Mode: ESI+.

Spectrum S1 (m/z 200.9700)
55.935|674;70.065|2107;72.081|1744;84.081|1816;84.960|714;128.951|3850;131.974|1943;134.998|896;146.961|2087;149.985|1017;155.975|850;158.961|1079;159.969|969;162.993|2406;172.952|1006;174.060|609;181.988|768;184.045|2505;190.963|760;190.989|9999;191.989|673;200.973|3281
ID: Unassigned. Eluted at 0.2 min.

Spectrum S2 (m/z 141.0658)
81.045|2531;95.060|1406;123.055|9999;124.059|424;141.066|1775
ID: Tentatively imidazole propionate, O=C(O)CCc1c[nH]cn1 (C6H8N2O2, [M+H]+). Confidence 0.53. Eluted at 0.3 min.
Peak assignments: 141.066 C6H9N2O2+ precursor; 123.055 C6H7N2O+ loss of H2O; 95.060 C5H7N2+ loss of CH2O2; 81.045 C4H5N2+ loss of C2H4O2
Structure candidates for C6H8N2O2 [M+H]+, most likely first: 0.53 imidazole propionate, O=C(O)CCc1c[nH]cn1; 0.05 2-(1,2-dihydropyrazin-2-yl)acetic acid, O=C(O)CC1C=NC=CN1; 0.42 other

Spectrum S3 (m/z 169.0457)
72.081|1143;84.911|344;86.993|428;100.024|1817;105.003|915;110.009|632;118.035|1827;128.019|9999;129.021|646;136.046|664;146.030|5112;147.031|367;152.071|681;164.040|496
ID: Likely magnesium adduct ion: MgC5H9N2O3+. Confidence 0.93. Eluted at 0.2 min.

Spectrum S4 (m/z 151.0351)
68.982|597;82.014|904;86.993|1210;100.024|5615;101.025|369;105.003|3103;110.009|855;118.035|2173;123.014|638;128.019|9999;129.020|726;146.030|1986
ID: Likely magnesium adduct ion: MgC5H7N2O2+. Confidence 0.79. Eluted at 0.2 min.

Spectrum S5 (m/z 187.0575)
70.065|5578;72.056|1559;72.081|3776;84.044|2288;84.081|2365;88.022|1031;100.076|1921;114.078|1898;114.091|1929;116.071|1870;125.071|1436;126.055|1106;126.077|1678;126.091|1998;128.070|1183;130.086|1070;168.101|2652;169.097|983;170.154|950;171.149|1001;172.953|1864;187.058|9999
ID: Fragments with one fitting formula: 84.044 C4H6NO+. Often a marker: 84.044 (glutamate or glutamine fragment); isomers are possible. Eluted at 0.3 min.

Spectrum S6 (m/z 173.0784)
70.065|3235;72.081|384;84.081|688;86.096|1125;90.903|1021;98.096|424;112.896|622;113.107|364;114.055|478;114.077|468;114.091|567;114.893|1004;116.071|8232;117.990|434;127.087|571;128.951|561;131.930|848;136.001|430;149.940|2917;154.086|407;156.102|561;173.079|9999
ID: Reads as inorganic or metal-containing ion. This scan alone may not settle the call. Confidence 0.78. Eluted at 0.3 min.

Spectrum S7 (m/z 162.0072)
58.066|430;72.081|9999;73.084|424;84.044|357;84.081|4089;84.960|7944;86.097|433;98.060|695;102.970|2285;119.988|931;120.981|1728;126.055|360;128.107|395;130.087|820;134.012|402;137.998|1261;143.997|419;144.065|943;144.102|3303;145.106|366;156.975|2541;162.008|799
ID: Reads as inorganic or metal-containing ion. This scan alone may not settle the call. Confidence 0.78. Eluted at 0.2 min.

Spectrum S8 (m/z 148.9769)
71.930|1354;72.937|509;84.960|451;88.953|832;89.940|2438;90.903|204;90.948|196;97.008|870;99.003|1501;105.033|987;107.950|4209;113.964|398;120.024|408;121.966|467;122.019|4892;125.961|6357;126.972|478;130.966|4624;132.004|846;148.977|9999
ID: Likely iron adduct ion: FeC2H7NO3+. Confidence 0.97. Eluted at 0.2 min.

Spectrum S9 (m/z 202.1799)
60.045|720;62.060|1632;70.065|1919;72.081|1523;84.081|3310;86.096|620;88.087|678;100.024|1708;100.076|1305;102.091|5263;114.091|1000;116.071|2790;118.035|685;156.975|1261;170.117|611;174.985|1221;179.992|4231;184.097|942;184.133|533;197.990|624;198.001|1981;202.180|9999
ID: Ion formula probably C11H24NO2+. Confidence 0.53. Eluted at 0.3 min.
Peak assignments: 202.180 C11H24NO2+ precursor; 116.071 C5H10NO2+ loss of C6H14; 114.091 C6H12NO+ loss of C5H12O; 102.091 C5H12NO+ loss of C6H12O; 100.076 C5H10NO+ loss of C6H14O; 86.096 C5H12N+ loss of C6H12O2; 84.081 C5H10N+ loss of C6H14O2; 72.081 C4H10N+ loss of C7H14O2; 70.065 C4H8N+ loss of C7H16O2; 62.060 C2H8NO+ loss of C9H16O; 60.045 C2H6NO+ loss of C9H18O

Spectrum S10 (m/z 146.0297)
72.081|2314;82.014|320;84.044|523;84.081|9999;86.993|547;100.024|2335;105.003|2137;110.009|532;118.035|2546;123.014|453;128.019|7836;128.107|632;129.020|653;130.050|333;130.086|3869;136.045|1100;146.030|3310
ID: Likely magnesium adduct ion: MgC3H8NO4+. Confidence 0.67. Eluted at 0.2 min.

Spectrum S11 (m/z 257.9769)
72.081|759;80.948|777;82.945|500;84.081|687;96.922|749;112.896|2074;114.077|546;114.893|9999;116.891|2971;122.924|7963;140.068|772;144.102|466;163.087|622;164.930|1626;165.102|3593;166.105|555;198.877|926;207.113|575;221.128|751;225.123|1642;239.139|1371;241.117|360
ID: Reads as inorganic or metal-containing ion. Confidence 0.80. Eluted at 0.3 min.

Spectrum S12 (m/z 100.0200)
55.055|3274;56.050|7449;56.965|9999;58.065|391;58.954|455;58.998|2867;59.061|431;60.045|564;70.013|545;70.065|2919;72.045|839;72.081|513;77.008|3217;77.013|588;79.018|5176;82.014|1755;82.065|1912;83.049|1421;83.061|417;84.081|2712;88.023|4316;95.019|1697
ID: No annotation. Eluted at 0.2 min.

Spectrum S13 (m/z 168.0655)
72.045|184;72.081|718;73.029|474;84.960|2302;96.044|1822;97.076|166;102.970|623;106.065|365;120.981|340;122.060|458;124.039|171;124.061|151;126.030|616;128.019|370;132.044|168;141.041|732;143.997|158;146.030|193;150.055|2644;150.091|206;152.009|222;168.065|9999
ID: C8H10NO3+; most likely C8H9NO3 as [M+H]+. No structure assigned. Confidence 0.76. Eluted at 0.3 min.
Peak assignments: 168.065 C8H10NO3+ precursor; 150.055 C8H8NO2+ loss of H2O; 132.044 C8H6NO+ loss of 2 H2O; 124.039 C6H6NO2+ loss of C2H4O; 122.060 C7H8NO+ loss of CH2O2; 106.065 C7H8N+ loss of CH2O3; 96.044 C5H6NO+ loss of C3H4O2; 73.029 C3H5O2+ loss of C5H5NO; 72.045 C3H6NO+ loss of C5H4O2

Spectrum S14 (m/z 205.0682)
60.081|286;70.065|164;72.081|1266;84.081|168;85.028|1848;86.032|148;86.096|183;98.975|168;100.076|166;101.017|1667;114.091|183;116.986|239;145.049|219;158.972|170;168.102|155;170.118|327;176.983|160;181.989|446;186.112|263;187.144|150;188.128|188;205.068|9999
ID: Ion formula probably C6H14NaO6+. This scan alone may not settle the call. Eluted at 0.3 min.

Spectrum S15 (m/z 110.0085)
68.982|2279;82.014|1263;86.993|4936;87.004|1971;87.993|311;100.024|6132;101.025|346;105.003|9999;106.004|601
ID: Likely magnesium adduct ion: MgC3H4NO2+. Confidence 0.96. Eluted at 0.2 min.

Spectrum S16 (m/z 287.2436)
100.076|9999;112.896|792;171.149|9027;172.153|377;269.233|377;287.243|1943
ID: Likely N1,N12-Diacetylspermine, CC(=O)NCCCNCCCCNCCCNC(C)=O (C14H30N4O2, [M+H]+). Confidence 0.73. Eluted at 0.3 min.
Peak assignments: 287.243 C14H31N4O2+ precursor; 171.149 C9H19N2O+ (piece *CCCCNCCCNC(C)=O); 100.076 C5H10NO+ (piece *CCCNC(C)=O)
Structure candidates for C14H30N4O2 [M+H]+, most likely first: 0.73 N1,N12-Diacetylspermine, CC(=O)NCCCNCCCCNCCCNC(C)=O; 0.27 other

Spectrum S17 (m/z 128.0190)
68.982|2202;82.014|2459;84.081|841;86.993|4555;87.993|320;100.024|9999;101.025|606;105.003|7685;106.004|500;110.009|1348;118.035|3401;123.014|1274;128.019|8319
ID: Likely magnesium adduct ion: MgC3H6NO3+. Confidence 0.73. Eluted at 0.2 min.

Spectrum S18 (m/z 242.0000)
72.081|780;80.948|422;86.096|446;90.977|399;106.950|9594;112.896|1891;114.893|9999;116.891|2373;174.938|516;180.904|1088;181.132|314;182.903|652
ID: Reads as inorganic or metal-containing ion. Confidence 0.80. Eluted at 0.2 min.

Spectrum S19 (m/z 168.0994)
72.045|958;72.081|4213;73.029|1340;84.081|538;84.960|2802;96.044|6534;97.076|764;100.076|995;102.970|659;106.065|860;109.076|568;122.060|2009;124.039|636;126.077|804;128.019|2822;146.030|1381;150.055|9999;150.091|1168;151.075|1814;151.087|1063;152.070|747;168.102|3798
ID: The ion is C7H15NNaO2+. This ion alone may not settle the call. Eluted at 0.3 min.

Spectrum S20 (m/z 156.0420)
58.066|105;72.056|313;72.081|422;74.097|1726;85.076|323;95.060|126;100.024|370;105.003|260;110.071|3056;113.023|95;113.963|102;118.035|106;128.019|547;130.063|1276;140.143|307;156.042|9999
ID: Ion formula probably C3H11NO4P+. This spectrum alone may not be enough to confirm it. Eluted at 0.2 min.

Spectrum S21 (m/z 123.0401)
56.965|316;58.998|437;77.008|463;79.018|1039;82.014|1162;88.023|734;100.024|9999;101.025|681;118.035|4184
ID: Likely magnesium adduct ion: MgC4H7N2O+. Confidence 0.92. Eluted at 0.2 min.

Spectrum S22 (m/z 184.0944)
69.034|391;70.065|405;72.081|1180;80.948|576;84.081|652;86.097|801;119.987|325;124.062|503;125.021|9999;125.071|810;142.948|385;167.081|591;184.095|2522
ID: Tentatively Carnitine, C[N+](C)(C)CC(O)CC(=O)O (C7H15NO3, [M+Na]+). This scan alone may not settle the call. Confidence 0.62. Eluted at 0.3 min.
Peak assignments: 184.095 C7H15NNaO3+ precursor; 125.021 C4H6NaO3+ loss of C3H9N; 86.097 C5H12N+ loss of C2H3NaO3; 84.081 C5H10N+ loss of C2H5NaO3; 72.081 C4H10N+ loss of C3H5NaO3; 70.065 C4H8N+ loss of C3H7NaO3
Structure candidates, most likely first: 0.62 Carnitine, C[N+](C)(C)CC(O)CC(=O)O as [M+Na]+; 0.03 C[N+](C)(C)C(CO)CC(=O)[O-] as [M+Na]+ (in silico); 0.35 other

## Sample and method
Sample origin: Homo sapiens
Acquired on: Q Exactive
Preparation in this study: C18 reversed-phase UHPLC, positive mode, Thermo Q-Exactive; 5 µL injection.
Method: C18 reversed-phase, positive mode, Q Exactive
Time: 10:00
Dataset: SEED - - part 1 Jan 2018
